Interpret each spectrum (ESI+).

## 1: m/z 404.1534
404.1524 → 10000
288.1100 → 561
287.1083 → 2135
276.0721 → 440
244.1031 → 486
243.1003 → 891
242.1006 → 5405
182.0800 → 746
Ion formula probably C15H27NNaO10+. Confidence 0.69. RT = 0.5 min.
Fragment ions: 404.1524 = precursor | 276.0721 = C10H14NO8+ | 242.1006 = C9H17NNaO5+ | 182.0800 = C7H13NNaO3+

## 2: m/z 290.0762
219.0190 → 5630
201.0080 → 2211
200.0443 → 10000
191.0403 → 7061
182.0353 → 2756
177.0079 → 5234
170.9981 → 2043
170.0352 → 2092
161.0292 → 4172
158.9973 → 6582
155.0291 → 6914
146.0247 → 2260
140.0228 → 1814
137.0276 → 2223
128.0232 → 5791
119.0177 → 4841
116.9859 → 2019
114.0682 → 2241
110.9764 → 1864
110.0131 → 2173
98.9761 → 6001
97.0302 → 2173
Mass differences fit C6H10O5 to 128.0232, C6H12O6 to 110.0131. RT = 0.3 min

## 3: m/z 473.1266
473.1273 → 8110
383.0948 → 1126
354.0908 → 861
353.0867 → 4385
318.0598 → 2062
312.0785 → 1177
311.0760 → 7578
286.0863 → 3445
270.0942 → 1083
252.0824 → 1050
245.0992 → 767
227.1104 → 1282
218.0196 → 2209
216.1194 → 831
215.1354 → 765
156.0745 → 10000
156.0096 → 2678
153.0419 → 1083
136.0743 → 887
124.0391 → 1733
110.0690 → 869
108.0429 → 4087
Mass differences fit C6H10O5 to 311.0760. RT = 3.6 min

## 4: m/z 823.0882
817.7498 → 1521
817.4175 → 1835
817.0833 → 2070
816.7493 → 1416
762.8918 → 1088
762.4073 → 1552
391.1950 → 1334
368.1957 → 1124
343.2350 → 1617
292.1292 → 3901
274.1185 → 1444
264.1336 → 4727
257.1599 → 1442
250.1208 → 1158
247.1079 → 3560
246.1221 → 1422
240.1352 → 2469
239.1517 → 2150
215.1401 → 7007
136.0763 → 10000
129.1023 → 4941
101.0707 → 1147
Low-mass fragments fit 101.0707 C4H9N2O+. RT = 4.0 min

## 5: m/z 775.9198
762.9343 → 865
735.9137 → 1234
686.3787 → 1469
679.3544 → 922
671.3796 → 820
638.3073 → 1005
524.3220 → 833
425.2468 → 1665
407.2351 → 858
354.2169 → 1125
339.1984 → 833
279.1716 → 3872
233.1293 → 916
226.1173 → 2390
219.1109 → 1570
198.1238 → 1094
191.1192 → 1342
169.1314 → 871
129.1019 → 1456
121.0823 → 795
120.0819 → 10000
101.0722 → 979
Low-mass fragments fit 120.0819 C8H10N+. RT = 4.3 min

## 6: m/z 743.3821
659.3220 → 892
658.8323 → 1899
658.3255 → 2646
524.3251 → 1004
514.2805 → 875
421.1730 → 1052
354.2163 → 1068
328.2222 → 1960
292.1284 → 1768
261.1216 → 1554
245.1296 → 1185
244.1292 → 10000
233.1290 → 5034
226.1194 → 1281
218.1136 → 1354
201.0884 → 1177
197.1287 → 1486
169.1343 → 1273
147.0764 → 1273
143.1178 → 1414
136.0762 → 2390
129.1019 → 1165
Low-mass fragments fit 169.1343 C9H17N2O+, 147.0764 C5H11N2O3+. RT = 3.8 min

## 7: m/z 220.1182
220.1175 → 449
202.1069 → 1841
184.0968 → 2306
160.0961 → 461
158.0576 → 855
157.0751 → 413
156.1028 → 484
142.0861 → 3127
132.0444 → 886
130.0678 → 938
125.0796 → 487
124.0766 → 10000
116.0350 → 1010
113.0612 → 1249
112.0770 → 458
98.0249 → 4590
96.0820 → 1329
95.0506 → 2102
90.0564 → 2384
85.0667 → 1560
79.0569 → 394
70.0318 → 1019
[M+H]+ of C9H17NO5; best candidate, uncertain: pantothenic acid, CC(C)(CO)C(O)C(=O)NCCC(=O)O. The call may need more than this one scan. Confidence 0.53. RT = 0.5 min.
Possible structures for C9H17NO5 [M+H]+ (probability): pantothenic acid, CC(C)(CO)C(O)C(=O)NCCC(=O)O: 0.53 | not listed: 0.47
Fragment ions: 220.1175 = precursor | 184.0968 = C9H14NO3+ (loss of 2 H2O) | 156.1028 = C8H14NO2+ (loss of CH2O2 + H2O) | 142.0861 = C7H12NO2+ (loss of C2H6O3) | 132.0444 = C8H6NO+ (loss of CH12O4) | 124.0766 = C7H10NO+ (loss of C2H8O4) | 116.0350 = C4H6NO3+ | 112.0770 = C6H10NO+ | 98.0249 = C4H4NO2+ | 96.0820 = C6H10N+

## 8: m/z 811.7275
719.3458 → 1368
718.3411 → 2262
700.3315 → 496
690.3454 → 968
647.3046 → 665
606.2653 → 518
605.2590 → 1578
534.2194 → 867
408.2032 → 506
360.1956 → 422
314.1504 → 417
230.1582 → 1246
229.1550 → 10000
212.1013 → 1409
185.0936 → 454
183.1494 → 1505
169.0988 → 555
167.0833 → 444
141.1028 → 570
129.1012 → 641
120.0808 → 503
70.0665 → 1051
Low-mass fragments fit 141.1028 C7H13N2O+, 120.0808 C8H10N+. RT = 4.4 min

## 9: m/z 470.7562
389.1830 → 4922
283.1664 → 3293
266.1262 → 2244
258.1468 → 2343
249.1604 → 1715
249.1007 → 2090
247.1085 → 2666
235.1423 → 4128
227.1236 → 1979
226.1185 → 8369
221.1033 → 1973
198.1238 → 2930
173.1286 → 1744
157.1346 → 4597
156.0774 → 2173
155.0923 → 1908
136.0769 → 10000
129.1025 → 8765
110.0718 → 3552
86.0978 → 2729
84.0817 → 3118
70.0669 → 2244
Low-mass fragments fit 157.1346 C8H17N2O+, 156.0774 C6H10N3O2+, 129.1025 C6H13N2O+, 110.0718 C5H8N3+, 84.0817 C5H10N+. RT = 3.7 min

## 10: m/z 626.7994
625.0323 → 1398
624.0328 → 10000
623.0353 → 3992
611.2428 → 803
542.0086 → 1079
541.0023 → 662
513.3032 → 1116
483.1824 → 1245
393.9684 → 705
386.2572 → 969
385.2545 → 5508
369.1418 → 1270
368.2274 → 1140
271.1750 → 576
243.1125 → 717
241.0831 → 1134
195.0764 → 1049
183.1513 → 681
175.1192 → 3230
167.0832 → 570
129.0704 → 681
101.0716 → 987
Low-mass fragments fit 129.0704 C10H9+, 101.0716 C4H9N2O+. RT = 2.9 min

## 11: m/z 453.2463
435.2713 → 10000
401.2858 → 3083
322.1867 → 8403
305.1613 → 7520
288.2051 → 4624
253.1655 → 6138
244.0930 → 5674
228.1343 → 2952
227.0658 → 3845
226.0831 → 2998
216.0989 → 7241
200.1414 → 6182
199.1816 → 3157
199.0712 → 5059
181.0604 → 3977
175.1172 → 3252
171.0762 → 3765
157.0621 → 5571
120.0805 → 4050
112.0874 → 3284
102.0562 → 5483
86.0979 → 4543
Low-mass fragments fit 171.0762 C7H11N2O3+, 120.0805 C8H10N+. RT = 4.0 min

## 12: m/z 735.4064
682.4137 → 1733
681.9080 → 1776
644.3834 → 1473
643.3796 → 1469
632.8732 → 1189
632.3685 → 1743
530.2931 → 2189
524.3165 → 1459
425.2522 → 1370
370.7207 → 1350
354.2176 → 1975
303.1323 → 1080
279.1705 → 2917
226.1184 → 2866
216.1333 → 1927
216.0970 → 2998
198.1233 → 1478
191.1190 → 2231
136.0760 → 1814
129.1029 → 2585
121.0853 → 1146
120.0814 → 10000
Low-mass fragments fit 129.1029 C6H13N2O+, 120.0814 C8H10N+. RT = 4.3 min

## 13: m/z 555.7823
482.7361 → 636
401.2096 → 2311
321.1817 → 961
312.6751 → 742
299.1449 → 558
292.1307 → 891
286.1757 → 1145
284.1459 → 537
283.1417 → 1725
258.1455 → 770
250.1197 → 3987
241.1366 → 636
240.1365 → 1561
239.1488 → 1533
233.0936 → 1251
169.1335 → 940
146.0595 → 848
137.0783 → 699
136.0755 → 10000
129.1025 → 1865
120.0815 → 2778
Low-mass fragments fit 129.1025 C6H13N2O+, 120.0815 C8H10N+. RT = 3.0 min

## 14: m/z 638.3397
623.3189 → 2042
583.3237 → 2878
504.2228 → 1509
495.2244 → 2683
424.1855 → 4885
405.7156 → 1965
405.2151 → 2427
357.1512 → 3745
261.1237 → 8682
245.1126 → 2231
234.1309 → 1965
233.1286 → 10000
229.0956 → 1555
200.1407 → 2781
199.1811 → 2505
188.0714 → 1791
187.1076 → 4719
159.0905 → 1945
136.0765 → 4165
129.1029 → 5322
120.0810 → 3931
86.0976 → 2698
Low-mass fragments fit 129.1029 C6H13N2O+, 120.0810 C8H10N+. RT = 4.3 min

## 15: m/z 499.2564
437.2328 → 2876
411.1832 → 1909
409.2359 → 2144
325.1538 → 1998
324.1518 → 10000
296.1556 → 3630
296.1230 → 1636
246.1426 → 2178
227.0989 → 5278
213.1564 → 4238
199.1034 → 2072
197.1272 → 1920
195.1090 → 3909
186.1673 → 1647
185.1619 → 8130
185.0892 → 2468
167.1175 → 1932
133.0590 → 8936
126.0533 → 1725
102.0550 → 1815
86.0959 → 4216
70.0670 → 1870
Low-mass fragments fit 102.0550 C4H8NO2+, 86.0959 C5H12N+. RT = 3.6 min

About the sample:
Source: Bos taurus (cow) with fermenting bacteria
Acquired on: maXis
Preparation in this study: Ethanol-water extraction (FoodOmics protocol); C18 reverse-phase UHPLC, Bruker maXis Impact HD, ESI positive, MS and MS/MS; sulfadimethoxine internal standard.
Run details: material: yogurt; brand: Oikos; extract: ethanol-water (19:1); method: C18 reverse phase, positive ESI, maXis Impact
Study: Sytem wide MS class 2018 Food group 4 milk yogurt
